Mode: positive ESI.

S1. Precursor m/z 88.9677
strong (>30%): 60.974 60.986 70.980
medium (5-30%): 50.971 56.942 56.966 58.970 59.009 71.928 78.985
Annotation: Likely inorganic or metal-containing ion. Retention 21.4 min.

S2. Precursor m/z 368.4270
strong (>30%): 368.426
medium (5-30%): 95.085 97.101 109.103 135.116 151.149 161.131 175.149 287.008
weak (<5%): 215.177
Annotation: Unknown. Retention 17.4 min.

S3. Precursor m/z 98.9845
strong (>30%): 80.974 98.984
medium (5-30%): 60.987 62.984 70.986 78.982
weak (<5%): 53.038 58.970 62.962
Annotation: Likely inorganic or metal-containing ion. Retention 19.8 min.

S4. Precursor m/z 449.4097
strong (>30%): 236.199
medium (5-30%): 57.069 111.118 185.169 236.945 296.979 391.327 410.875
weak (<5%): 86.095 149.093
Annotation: Unassigned. Retention 16.8 min.

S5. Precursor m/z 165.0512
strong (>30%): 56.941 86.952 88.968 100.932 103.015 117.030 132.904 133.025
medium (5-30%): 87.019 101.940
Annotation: Precursor loses CH4O to 133.025. Retention 18.3 min.

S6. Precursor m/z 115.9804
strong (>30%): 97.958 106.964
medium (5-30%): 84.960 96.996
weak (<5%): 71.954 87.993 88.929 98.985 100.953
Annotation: Likely inorganic or metal-containing ion. Retention 21.1 min.

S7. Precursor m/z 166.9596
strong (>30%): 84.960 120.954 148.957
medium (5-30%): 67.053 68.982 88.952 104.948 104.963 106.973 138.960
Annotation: Likely inorganic or metal-containing ion. Retention 19.3 min.

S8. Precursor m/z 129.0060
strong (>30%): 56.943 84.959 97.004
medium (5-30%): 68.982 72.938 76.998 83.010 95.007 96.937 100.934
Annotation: Likely inorganic or metal-containing ion. This scan alone may not settle the call. Retention 19.2 min.

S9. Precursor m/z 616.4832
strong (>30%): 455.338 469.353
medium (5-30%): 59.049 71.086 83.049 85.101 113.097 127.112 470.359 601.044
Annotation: No annotation. Retention 17.6 min.

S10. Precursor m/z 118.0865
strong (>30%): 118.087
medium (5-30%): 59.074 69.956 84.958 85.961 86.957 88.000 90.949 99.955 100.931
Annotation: Ion formula probably C5H12NO2+. Retention 20.7 min.

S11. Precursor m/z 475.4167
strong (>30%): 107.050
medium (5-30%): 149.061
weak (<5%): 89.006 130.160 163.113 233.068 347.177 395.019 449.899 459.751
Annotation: Formula candidates: C31H55O3+ 0.54. Top candidate: [M+H]+ of C31H54O3. If C31H55O3+: fragments: 163.113 C11H15O+, 149.061 C9H9O2+, 107.050 C7H7O+. Retention 17.2 min.

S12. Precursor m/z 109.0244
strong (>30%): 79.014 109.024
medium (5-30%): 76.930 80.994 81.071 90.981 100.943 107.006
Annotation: Precursor loses C2H4 to 80.994, CH2O to 79.014. Retention 19.9 min.

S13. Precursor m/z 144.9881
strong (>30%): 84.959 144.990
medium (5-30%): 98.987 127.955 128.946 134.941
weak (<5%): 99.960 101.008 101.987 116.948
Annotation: Likely inorganic or metal-containing ion. Retention 22.4 min.

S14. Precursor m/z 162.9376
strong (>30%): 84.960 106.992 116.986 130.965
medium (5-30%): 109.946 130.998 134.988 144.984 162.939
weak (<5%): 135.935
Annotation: Likely inorganic or metal-containing ion. Retention 19.8 min.

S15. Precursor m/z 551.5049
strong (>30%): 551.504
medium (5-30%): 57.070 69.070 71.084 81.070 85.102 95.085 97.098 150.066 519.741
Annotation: Ion formula probably C35H67O4+. Retention 17.0 min.

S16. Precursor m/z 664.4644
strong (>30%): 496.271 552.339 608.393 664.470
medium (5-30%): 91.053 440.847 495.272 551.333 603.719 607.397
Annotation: Not annotated. Retention 17.5 min.

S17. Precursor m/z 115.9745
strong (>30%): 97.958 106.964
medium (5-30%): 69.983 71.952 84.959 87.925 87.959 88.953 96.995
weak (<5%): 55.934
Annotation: Likely inorganic or metal-containing ion. Retention 22.9 min.

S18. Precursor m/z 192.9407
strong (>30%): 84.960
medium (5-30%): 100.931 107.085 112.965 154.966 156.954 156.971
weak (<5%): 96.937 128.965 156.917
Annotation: Likely inorganic or metal-containing ion. Retention 19.5 min.

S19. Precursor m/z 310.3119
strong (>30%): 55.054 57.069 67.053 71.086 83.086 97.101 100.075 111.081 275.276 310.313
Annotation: Probably FA 20:1 amide, C20H39NO, as [M+H]+. Retention 17.9 min.
Peak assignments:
55.054 = C4H7+
57.069 = C4H9+
71.086 = C5H11+
83.086 = C6H11+
97.101 = C7H13+
100.075 = C5H10NO+
111.081 = C7H11O+
310.313 = precursor

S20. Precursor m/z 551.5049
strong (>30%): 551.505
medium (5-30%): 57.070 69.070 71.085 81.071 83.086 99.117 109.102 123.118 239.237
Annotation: No annotation. Retention 17.6 min.

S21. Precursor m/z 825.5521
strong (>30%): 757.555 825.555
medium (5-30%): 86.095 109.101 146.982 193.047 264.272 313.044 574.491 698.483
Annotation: No confident match or formula. Retention 17.4 min.

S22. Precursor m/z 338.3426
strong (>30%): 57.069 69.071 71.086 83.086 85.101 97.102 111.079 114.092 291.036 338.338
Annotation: Formula candidates: C22H44NO+ 0.73. Top candidate: [M+H]+ of C22H43NO. If C22H44NO+: fragments: 114.092 C6H12NO+, 97.102 C7H13+, 85.101 C6H13+, 83.086 C6H11+, 71.086 C5H11+, 69.071 C5H9+, 57.069 C4H9+. Retention 17.4 min.

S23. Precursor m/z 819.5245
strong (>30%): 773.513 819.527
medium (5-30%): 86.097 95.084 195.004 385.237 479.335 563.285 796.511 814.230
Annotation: No confident match or formula. Retention 18.0 min.

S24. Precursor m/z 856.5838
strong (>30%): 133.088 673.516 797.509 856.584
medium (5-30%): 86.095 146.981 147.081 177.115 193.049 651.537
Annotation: Probably PC 40:6, C48H84NO8P, as [M+Na]+. Retention 17.0 min.
Peak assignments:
146.981 = C2H5NaO4P+
147.081 = C10H11O+
177.115 = C11H15NO+•
193.049 = C10H9O4+
797.509 = C45H75NaO8P+ loss of C3H9N
856.584 = precursor

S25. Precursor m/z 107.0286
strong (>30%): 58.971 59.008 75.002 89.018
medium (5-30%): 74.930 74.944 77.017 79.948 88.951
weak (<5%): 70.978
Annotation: Precursor loses H2O to 89.018, CH2O to 77.017, CH4O to 75.002. Retention 19.2 min.

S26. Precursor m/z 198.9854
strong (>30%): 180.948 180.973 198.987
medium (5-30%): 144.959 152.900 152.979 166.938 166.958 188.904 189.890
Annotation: Likely inorganic or metal-containing ion. Retention 22.3 min.

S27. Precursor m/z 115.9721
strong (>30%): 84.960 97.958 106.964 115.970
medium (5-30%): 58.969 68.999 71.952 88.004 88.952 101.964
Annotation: Likely inorganic or metal-containing ion. Retention 19.2 min.

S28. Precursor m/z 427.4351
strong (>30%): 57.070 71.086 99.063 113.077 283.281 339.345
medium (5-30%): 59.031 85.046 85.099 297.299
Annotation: No annotation. Retention 18.0 min.

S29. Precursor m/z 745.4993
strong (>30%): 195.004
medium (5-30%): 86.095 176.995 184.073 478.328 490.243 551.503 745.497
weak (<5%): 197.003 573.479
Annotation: Ion formula probably C38H75NaO10P+. Retention 18.0 min.
Peak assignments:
184.073 = C9H12O4+•
195.004 = C3H9NaO6P+
745.497 = precursor

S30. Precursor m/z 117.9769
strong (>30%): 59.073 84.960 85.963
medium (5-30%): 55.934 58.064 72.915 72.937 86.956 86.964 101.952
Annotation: Likely inorganic or metal-containing ion. Retention 18.8 min.

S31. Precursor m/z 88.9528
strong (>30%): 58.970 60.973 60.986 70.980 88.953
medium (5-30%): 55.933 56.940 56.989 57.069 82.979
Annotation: Likely inorganic or metal-containing ion. Retention 22.7 min.

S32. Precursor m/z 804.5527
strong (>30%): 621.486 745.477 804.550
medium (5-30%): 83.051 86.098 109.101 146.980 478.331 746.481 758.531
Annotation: Probably PC 36:4, C44H80NO8P, as [M+Na]+. Retention 18.1 min.
Peak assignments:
109.101 = C8H13+
745.477 = C41H71NaO8P+ loss of C3H9N
804.550 = precursor

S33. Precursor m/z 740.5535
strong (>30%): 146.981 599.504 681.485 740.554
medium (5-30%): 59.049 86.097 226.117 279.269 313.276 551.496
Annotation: No confident match or formula. Retention 16.8 min.

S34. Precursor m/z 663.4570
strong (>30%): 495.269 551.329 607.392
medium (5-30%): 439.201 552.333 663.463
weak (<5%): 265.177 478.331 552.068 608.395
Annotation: Likely Tris(2,4-di-tert-butylphenyl)phosphate, CC(C)(C)c1ccc(OP(=O)(Oc2ccc(C(C)(C)C)cc2C(C)(C)C)Oc2ccc(C(C)(C)C)cc2C(C)(C)C)c(C(C)(C)C)c1 (C42H63O4P, [M+H]+). Retention 17.2 min.
Peak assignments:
439.201 = C26H32O4P+
551.329 = C34H48O4P+
607.392 = C38H56O4P+ loss of C4H8
Ranked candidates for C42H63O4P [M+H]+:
Tris(2,4-di-tert-butylphenyl)phosphate, CC(C)(C)c1ccc(OP(=O)(Oc2ccc(C(C)(C)C)cc2C(C)(C)C)Oc2ccc(C(C)(C)C)cc2C(C)(C)C)c(C(C)(C)C)c1 0.78
tris(3,5-ditert-butylphenyl) phosphate, CC(C)(C)c1cc(OP(=O)(Oc2cc(C(C)(C)C)cc(C(C)(C)C)c2)Oc2cc(C(C)(C)C)cc(C(C)(C)C)c2)cc(C(C)(C)C)c1 0.04
other 0.18

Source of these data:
Organism: Mus musculus
Mass spectrometer: 6545 Q-TOF LC/MS
Extract: chloroform-methanol-water (1:3:1)
Latitude and longitude as deposited: 40.00 N, 83.02 W
Material: bronchoalveolar lavage fluid
Treatment: ARDS, sham treatment
Health: ARDS
Study: Untargeted metabolomics of mice BALF (treatment of ARDS with EVs) (POS mode 1E4 1E3)
